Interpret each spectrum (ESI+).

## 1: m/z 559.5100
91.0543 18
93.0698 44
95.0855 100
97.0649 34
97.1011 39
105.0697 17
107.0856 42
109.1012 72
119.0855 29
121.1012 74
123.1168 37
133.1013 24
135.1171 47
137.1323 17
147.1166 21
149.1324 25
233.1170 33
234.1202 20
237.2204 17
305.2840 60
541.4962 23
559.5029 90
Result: Formula candidates: C37H67O3+ (96% of fragment height). Top candidate: [M+H]+ of C37H66O3. If C37H67O3+: main product ions: 541.4962 C37H65O2+, 305.2840 C21H37O+, 237.2204 C16H29O+, 149.1324 C11H17+, 147.1166 C11H15+, 137.1323 C10H17+, 135.1171 C10H15+, 133.1013 C10H13+, 123.1168 C9H15+, 121.1012 C9H13+, 119.0855 C9H11+, 109.1012 C8H13+, 107.0856 C8H11+, 105.0697 C8H9+, 97.1011 C7H13+, 97.0649 C6H9O+, 95.0855 C7H11+, 93.0698 C7H9+, 91.0543 C7H7+. RT = 56.1 min

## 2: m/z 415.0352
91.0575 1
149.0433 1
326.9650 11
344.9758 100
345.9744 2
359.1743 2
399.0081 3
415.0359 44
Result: Likely inorganic or metal-containing ion. RT = 56.2 min

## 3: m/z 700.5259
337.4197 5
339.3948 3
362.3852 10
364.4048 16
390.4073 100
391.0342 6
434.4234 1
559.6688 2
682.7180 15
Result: A weak lead: PE 34:1, C39H76NO8P, [M+H-H2O]+. This scan alone may not settle the call. RT = 56.3 min.
Fragment ions: 390.4073 C27H52N+

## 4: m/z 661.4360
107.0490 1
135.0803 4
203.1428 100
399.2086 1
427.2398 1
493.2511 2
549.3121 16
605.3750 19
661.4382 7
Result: Tentative composition C42H62O4P+. RT = 55.2 min.
Fragment ions: 661.4382 C42H62O4P+ precursor | 605.3750 C38H54O4P+ loss of C4H8 | 549.3121 C34H46O4P+ loss of C8H16 | 203.1428 C14H19O+ | 135.0803 C9H11O+
Candidates for C42H61O4P [M+H]+, with the chance of each: Cc1cc(CCCOp2oc3c(C(C)(C)C)cc(C(C)(C)C)cc3c3cc(C(C)(C)C)cc(C(C)(C)C)c3o2)cc(C(C)(C)C)c1O: 0.43 | something else: 0.57

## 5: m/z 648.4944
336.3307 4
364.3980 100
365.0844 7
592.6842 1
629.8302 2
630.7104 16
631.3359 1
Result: The ion is C35H71NO7P+. This scan alone may not settle the call. RT = 55.2 min

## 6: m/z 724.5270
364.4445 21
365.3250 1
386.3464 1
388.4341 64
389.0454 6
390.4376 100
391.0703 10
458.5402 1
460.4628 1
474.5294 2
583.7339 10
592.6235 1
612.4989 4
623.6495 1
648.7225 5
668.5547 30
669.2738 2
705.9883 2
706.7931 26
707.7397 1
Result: Tentative composition C41H75NO7P+. Much of the strong signal is not assigned to this ion. RT = 55.5 min

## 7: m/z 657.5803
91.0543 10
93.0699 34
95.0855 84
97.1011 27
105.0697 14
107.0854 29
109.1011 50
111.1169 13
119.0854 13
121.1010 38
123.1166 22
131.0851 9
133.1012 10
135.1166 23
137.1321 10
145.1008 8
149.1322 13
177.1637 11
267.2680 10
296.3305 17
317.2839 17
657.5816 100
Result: Tentative composition C43H77O4+. RT = 55.3 min.
Fragment ions: 657.5816 C43H77O4+ precursor | 317.2839 C22H37O+ | 267.2680 C18H35O+ | 177.1637 C13H21+ | 149.1322 C11H17+ | 145.1008 C11H13+ | 137.1321 C10H17+ | 135.1166 C10H15+ | 133.1012 C10H13+ | 131.0851 C10H11+ | 123.1166 C9H15+ | 121.1010 C9H13+ | 119.0854 C9H11+ | 111.1169 C8H15+ | 109.1011 C8H13+ | 107.0854 C8H11+ | 105.0697 C8H9+ | 97.1011 C7H13+ | 95.0855 C7H11+ | 93.0699 C7H9+ | 91.0543 C7H7+

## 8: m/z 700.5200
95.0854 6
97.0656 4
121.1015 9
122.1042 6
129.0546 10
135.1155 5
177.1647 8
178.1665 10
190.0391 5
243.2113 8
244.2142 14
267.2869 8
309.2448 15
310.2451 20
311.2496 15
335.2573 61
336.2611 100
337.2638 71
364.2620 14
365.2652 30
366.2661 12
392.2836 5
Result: Fragments with one fitting formula: 121.1015 C9H13+, 95.0854 C7H11+. RT = 55.3 min

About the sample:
Species: Homo sapiens
Mass spectrometer: LTQ Orbitrap Velos
Preparation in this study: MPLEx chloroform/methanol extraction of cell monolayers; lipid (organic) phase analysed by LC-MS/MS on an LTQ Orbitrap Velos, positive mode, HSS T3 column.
This injection: method: lipidomics LC-MS/MS positive mode, HSS T3 column, LTQ Orbitrap Velos; time: 48 h; treatment: mock infection; material: primary human airway epithelial cells
Project: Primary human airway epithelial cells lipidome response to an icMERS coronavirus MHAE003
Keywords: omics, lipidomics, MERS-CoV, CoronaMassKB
